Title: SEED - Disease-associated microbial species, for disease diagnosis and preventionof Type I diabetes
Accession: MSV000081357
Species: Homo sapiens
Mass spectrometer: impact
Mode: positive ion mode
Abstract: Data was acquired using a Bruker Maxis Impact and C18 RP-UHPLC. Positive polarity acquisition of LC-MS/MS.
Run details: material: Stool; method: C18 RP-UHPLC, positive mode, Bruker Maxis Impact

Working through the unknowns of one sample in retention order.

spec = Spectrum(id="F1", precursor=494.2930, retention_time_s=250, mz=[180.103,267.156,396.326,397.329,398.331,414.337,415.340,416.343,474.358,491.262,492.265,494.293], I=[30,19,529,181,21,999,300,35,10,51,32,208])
C27H44NO5S+; most likely C27H43NO5S as [M+H]+. No structure assigned.
Assigned peaks: 494.293 C27H44NO5S+ (precursor); 414.337 C27H44NO2+ (loss of SO3); 396.326 C27H42NO+ (loss of H2O4S)

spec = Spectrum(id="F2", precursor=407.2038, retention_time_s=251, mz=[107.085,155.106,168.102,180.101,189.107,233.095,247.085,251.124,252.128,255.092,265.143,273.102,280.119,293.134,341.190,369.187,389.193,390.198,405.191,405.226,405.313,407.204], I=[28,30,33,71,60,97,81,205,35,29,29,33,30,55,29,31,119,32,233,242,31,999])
Tentative composition C20H32NaO7+. A better scan would help confirm this.

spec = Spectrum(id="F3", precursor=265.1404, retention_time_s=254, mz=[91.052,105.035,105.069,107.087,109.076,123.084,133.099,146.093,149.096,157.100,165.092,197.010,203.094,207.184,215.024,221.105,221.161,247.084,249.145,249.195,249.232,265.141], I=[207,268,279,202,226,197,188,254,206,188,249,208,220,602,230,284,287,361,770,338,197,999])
Tentative composition C15H21O4+. A better scan would help confirm this. Some main peaks are unassigned, so the spectrum may be mixed.

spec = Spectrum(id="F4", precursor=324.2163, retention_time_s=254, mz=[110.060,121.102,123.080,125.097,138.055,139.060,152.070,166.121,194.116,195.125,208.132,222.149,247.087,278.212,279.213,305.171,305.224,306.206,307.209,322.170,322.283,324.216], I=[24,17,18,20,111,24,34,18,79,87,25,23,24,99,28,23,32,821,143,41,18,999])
Tentative composition C18H30NO4+. A better scan would help confirm this.
Assigned peaks: 324.216 C18H30NO4+ (precursor); 306.206 C18H28NO3+ (loss of H2O); 278.212 C17H28NO2+ (loss of CH2O2); 194.116 C11H16NO2+; 152.070 C8H10NO2+; 138.055 C7H8NO2+

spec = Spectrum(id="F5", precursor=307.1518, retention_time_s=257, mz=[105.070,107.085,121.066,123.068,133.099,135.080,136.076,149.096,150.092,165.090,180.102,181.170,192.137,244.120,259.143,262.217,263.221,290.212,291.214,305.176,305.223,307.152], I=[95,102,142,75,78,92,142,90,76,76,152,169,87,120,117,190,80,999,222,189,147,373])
Tentative composition C17H23O5+. Possibly formed in the source. Some main peaks are unassigned, so the spectrum may be mixed.

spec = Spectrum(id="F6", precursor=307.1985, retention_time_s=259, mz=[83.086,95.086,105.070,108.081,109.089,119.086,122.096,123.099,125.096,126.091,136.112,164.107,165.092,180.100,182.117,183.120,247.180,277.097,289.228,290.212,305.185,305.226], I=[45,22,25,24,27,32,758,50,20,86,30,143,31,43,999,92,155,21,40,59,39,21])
Tentative composition C17H27N2O3+.
Assigned peaks: 247.180 C15H23N2O+ (loss of C2H4O2); 182.117 C10H16NO2+; 180.100 C10H14NO2+; 164.107 C10H14NO+; 126.091 C7H12NO+; 122.096 C8H12N+; 83.086 C6H11+

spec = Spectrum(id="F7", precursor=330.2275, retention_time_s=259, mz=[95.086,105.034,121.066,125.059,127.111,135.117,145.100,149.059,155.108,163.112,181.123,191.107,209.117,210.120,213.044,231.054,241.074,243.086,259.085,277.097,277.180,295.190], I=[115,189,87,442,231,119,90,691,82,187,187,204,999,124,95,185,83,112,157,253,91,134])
C17H32NO5+; most likely C17H28O5 as [M+NH4]+. No structure assigned.
Assigned peaks: 295.190 C17H27O4+ (loss of H2O + NH3); 277.180 C17H25O3+ (loss of 2 H2O + NH3); 181.123 C11H17O2+; 163.112 C11H15O+; 155.108 C9H15O2+; 149.059 C9H9O2+; 145.100 C11H13+; 135.117 C10H15+; 127.111 C8H15O+; 125.059 C7H9O2+; 121.066 C8H9O+; 105.034 C7H5O+; 95.086 C7H11+

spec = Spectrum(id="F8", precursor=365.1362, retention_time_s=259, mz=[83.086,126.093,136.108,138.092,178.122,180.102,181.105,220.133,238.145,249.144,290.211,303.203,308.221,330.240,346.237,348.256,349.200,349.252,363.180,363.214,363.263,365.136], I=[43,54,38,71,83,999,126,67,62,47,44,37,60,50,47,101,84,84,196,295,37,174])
Ion formula C20H22NaO5+; adduct and structure open. This ion alone may not settle the call. Some main peaks are unassigned, so the spectrum may be mixed.

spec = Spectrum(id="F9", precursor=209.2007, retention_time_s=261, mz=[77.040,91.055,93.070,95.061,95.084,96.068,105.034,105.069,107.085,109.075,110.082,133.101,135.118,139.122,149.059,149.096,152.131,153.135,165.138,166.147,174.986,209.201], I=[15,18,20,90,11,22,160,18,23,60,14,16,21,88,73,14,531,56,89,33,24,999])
C13H25N2+; most likely C13H24N2 as [M+H]+. No structure assigned. Likely class: Azoles. A better scan would help confirm this.
Candidates for C13H24N2 [M+H]+, with the chance of each: 2,5-dipentyl-1H-imidazole, CCCCCc1cnc(CCCCC)[nH]1, p=19%; 3,5-dipentyl-1H-pyrazole, CCCCCc1cc(CCCCC)[nH]n1, p=7%; 4,5-dipentyl-1H-imidazole, CCCCCc1nc[nH]c1CCCCC, p=6%; other, p=68%
Assigned peaks: 209.201 C13H25N2+ (precursor); 165.138 C10H17N2+ (loss of C3H8); 139.122 C8H15N2+ (loss of C5H10); 109.075 C6H9N2+; 107.085 C8H11+; 95.061 C5H7N2+

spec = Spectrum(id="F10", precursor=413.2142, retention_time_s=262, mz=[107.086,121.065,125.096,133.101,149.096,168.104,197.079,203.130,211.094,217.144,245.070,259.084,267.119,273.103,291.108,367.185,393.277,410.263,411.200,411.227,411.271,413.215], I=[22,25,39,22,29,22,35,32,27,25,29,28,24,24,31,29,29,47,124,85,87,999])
Tentative composition C19H34NaO8+. This ion alone may not settle the call.
Assigned peaks: 413.215 C19H34NaO8+ (precursor); 267.119 C12H20NaO5+; 217.144 C11H21O4+; 203.130 C10H19O4+; 149.096 C10H13O+; 125.096 C8H13O+; 121.065 C8H9O+; 107.086 C8H11+

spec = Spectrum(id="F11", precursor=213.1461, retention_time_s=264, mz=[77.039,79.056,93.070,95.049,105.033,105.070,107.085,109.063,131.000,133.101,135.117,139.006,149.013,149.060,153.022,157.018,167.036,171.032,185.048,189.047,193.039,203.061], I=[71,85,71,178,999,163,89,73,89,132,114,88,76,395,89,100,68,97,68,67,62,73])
Tentative composition C12H21O3+. A better scan would help confirm this.
Assigned peaks: 135.117 C10H15+ (loss of C2H6O3); 133.101 C10H13+ (loss of C2H8O3); 109.063 C7H9O+; 107.085 C8H11+; 105.070 C8H9+; 105.033 C7H5O+; 95.049 C6H7O+; 93.070 C7H9+; 77.039 C6H5+

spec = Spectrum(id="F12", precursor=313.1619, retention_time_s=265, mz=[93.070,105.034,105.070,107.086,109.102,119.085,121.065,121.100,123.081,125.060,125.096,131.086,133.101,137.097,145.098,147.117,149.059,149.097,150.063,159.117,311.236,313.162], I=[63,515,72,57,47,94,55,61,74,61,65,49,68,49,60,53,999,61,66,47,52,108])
Tentative composition C16H25O6+. The call may need more than this one scan.
Assigned peaks: 313.162 C16H25O6+ (precursor); 159.117 C12H15+; 149.097 C10H13O+; 149.059 C9H9O2+; 147.117 C11H15+; 137.097 C9H13O+; 133.101 C10H13+; 131.086 C10H11+; 125.096 C8H13O+; 125.060 C7H9O2+; 123.081 C8H11O+; 121.100 C9H13+; 121.065 C8H9O+; 119.085 C9H11+; 109.102 C8H13+; 107.086 C8H11+; 105.070 C8H9+; 105.034 C7H5O+; 93.070 C7H9+

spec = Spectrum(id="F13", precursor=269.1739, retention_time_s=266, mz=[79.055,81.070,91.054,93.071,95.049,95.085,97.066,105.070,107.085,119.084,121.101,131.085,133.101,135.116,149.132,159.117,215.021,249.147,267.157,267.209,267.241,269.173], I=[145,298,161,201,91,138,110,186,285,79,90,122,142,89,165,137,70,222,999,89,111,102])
Tentative composition C15H25O4+. A better scan would help confirm this.
Assigned peaks: 269.173 C15H25O4+ (precursor); 159.117 C12H15+; 149.132 C11H17+; 135.116 C10H15+; 133.101 C10H13+; 131.085 C10H11+; 121.101 C9H13+; 119.084 C9H11+; 107.085 C8H11+; 105.070 C8H9+; 97.066 C6H9O+; 95.085 C7H11+; 95.049 C6H7O+; 93.071 C7H9+; 91.054 C7H7+; 81.070 C6H9+; 79.055 C6H7+

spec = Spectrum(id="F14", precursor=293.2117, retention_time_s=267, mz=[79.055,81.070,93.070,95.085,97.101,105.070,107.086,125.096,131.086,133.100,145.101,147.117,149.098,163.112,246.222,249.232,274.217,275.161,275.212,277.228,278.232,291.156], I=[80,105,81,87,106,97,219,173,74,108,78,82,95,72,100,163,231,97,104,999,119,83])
Tentative composition C18H29O3+. A better scan would help confirm this. Some main peaks are unassigned, so the spectrum may be mixed.

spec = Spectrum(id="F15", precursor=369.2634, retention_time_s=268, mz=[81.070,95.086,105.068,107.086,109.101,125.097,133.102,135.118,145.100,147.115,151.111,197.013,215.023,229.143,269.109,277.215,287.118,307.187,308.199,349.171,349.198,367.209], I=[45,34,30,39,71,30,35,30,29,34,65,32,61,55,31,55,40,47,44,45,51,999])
Tentative composition C21H37O5+. A better scan would help confirm this. Some main peaks are unassigned, so the spectrum may be mixed.

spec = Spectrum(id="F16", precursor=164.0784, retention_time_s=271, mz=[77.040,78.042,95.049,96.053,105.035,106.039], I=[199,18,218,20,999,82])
Ion formula C10H11O2+; adduct and structure open. The selected precursor is its M+1 isotope peak.

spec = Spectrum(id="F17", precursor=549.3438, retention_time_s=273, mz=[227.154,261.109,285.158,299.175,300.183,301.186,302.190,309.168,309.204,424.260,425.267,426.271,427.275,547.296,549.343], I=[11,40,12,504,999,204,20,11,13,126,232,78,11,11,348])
C32H45N4O4+; most likely C32H44N4O4 as [M+H]+. No structure assigned. Likely class: Tetrapyrroles and derivatives. A better scan would help confirm this.
Assigned peaks: 425.267 C27H37O4+; 299.175 C18H23N2O2+; 261.109 C15H17O4+

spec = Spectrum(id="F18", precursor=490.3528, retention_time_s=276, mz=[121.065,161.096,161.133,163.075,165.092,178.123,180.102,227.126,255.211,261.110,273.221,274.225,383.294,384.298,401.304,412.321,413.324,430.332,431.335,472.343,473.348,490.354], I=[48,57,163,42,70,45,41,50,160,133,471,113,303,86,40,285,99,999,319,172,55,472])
C29H48NO5+; most likely C29H47NO5 as [M+H]+. No structure assigned. Likely class: Steroids and steroid derivatives. A better scan would help confirm this.
Candidates for C29H47NO5 [M+H]+, with the chance of each: CC(=O)OC1CC(CO)CNC12OC1CC3C4CCC5CC(O)CCC5(C)C4CCC3(C)C1C2C (in silico), p=12%; other, p=88%
Assigned peaks: 490.354 C29H48NO5+ (precursor); 472.343 C29H46NO4+ (loss of H2O); 430.332 C27H44NO3+ (loss of C2H4O2); 412.321 C27H42NO2+ (loss of C2H6O3); 401.304 C26H41O3+ (loss of C3H7NO2); 383.294 C26H39O2+; 273.221 C19H29O+; 261.110 C15H17O4+; 255.211 C19H27+; 227.126 C12H19O4+; 180.102 C10H14NO2+; 178.123 C11H16NO+; 165.092 C10H13O2+; 163.075 C10H11O2+; 161.133 C12H17+; 161.096 C11H13O+; 121.065 C8H9O+

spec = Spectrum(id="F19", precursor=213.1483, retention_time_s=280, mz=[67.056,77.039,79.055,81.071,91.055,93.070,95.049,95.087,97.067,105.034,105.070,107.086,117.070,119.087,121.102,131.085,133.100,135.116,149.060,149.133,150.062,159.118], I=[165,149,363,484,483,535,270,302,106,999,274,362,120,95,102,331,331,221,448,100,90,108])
Ion formula C12H21O3+; adduct and structure open. A better scan would help confirm this.
Assigned peaks: 159.118 C12H15+ (loss of 3 H2O); 149.133 C11H17+ (loss of CH2O2 + H2O); 135.116 C10H15+ (loss of C2H6O3); 133.100 C10H13+ (loss of C2H8O3); 131.085 C10H11+ (loss of C2H10O3); 121.102 C9H13+ (loss of C3H8O3); 119.087 C9H11+ (loss of C3H10O3); 117.070 C9H9+ (loss of C3H12O3); 107.086 C8H11+; 105.070 C8H9+; 105.034 C7H5O+; 97.067 C6H9O+; 95.087 C7H11+; 95.049 C6H7O+; 93.070 C7H9+; 91.055 C7H7+; 81.071 C6H9+; 79.055 C6H7+; 77.039 C6H5+

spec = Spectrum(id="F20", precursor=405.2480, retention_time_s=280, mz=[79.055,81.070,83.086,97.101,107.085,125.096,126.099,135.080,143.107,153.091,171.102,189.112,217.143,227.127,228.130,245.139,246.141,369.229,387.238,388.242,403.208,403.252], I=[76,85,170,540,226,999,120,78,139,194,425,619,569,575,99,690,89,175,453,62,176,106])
Tentative composition C20H37O8+.
Assigned peaks: 387.238 C20H35O7+ (loss of H2O); 369.229 C20H33O6+ (loss of 2 H2O); 245.139 C12H21O5+; 227.127 C12H19O4+; 217.143 C11H21O4+; 189.112 C9H17O4+; 171.102 C9H15O3+; 153.091 C9H13O2+; 143.107 C8H15O2+; 135.080 C9H11O+; 125.096 C8H13O+; 107.085 C8H11+; 97.101 C7H13+; 83.086 C6H11+; 81.070 C6H9+; 79.055 C6H7+

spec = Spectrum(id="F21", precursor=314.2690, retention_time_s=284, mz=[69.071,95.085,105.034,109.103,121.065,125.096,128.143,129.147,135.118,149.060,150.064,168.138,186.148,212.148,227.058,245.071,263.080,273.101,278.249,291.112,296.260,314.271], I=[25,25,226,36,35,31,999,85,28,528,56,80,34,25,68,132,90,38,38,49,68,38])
Tentative composition C18H36NO3+.
Assigned peaks: 314.271 C18H36NO3+ (precursor); 296.260 C18H34NO2+ (loss of H2O); 168.138 C10H18NO+; 128.143 C8H18N+; 105.034 C7H5O+

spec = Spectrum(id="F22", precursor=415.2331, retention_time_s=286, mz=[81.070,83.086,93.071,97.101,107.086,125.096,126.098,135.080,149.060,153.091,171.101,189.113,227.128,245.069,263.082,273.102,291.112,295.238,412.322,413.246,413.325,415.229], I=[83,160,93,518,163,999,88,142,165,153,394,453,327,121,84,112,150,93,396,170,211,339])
Tentative composition C21H35O8+.
Assigned peaks: 415.229 C21H35O8+ (precursor); 227.128 C12H19O4+; 189.113 C9H17O4+; 171.101 C9H15O3+; 153.091 C9H13O2+; 149.060 C9H9O2+; 135.080 C9H11O+; 125.096 C8H13O+; 107.086 C8H11+; 97.101 C7H13+; 93.071 C7H9+; 83.086 C6H11+; 81.070 C6H9+
